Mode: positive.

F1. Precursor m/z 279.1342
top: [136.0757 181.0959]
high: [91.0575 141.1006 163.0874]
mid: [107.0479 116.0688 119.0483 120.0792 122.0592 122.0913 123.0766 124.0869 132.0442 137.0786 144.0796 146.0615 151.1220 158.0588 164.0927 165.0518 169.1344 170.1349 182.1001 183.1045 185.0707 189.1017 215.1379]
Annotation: Likely formula C14H18N2O4 ([M+H]+, ion C14H19N2O4+). Likely class: Carboxylic acids and derivatives. This scan alone may not settle the call. (p = 0.86). Elutes at 0.6 min.
Fragment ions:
  189.1017 C11H13N2O+ (loss of C3H6O3)
  185.0707 C11H9N2O+ (loss of C3H10O3)
  181.0959 C9H13N2O2+ (loss of C5H6O2)
  163.0874 C9H11N2O+
  158.0588 C10H8NO+
  151.1220 C9H15N2+
  144.0796 C10H10N+
  136.0757 C8H10NO+
  132.0442 C8H6NO+
  123.0766 C3H11N2O3+
  122.0592 C7H8NO+
  119.0483 C8H7O+

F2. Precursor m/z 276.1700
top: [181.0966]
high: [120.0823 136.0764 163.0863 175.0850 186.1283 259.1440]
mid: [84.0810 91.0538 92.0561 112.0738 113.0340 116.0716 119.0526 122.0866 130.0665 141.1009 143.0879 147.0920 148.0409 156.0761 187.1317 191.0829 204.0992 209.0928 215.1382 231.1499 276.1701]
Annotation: Likely formula C15H21N3O2 ([M+H]+, ion C15H22N3O2+). (p = 0.82). Elutes at 0.6 min.
Fragment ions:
  276.1701 precursor
  259.1440 C15H19N2O2+ (loss of NH3)
  231.1499 C14H19N2O+ (loss of CH3NO)
  186.1283 C13H16N+ (loss of C2H6N2O2)
  181.0966 C9H13N2O2+ (loss of C6H9N)
  163.0863 C9H11N2O+
  156.0761 C6H10N3O2+
  147.0920 C9H11N2+
  136.0764 C8H10NO+
  113.0340 C4H5N2O2+
  91.0538 C7H7+
  84.0810 C5H10N+

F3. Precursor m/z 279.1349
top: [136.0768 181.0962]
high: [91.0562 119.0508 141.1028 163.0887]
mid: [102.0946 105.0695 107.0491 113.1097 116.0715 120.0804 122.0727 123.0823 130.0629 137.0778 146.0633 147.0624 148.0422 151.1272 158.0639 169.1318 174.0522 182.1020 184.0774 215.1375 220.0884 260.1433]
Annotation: Ion formula C14H19N2O4+; adduct and structure open. This scan alone may not settle the call. Elutes at 0.6 min.

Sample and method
Species: Mus musculus
Instrument: impact
Material: caecum tissue
Health: healthy
Extract: methanol-water (1:1)
Method: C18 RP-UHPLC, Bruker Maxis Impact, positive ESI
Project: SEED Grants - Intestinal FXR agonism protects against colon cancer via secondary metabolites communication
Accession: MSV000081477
